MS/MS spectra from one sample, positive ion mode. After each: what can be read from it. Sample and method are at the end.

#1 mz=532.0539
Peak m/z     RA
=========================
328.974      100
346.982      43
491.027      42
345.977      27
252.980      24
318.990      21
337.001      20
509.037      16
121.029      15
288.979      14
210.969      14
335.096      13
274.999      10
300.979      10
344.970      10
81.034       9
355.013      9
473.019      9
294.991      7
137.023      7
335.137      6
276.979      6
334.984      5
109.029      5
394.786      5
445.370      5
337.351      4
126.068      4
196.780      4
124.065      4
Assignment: Precursor loses C8H13NO5 to 328.974. Low-mass fragments fit 81.034 C5H5O+. Formula: undetermined. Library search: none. Retention 5.7 min.

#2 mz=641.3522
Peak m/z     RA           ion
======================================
333.079      100          C11H18NaO10+
641.352      93           C31H54NaO12+ precursor
335.094      34           C11H20NaO10+
335.179      10           C26H23+
437.363      3
331.260      2
467.100      2
440.101      2
603.765      2
225.800      2
177.002      2
367.900      2
94.053       2
Assignment: Ion formula probably C31H54NaO12+. Class: Prenol lipids. Confidence 0.81. Retention 5.9 min.

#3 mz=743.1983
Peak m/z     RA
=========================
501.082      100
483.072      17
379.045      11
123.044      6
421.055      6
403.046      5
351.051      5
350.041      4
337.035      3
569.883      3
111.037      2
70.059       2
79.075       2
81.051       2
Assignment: Formula candidates: C39H35O15+, score 0.53. If right, neutral C39H34O15, [M+H]+. Assuming C39H35O15+: assigned ions: 501.082 C27H17O10+, 483.072 C27H15O9+, 421.055 C22H13O9+, 379.045 C20H11O8+, 351.051 C19H11O7+, 123.044 C7H7O2+. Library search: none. Retention 5.7 min.

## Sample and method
Sample origin: Quercus muehlenbergii
MS platform: Orbitrap Fusion
Setting: botanical garden, adult live plants
Material: stem
Study: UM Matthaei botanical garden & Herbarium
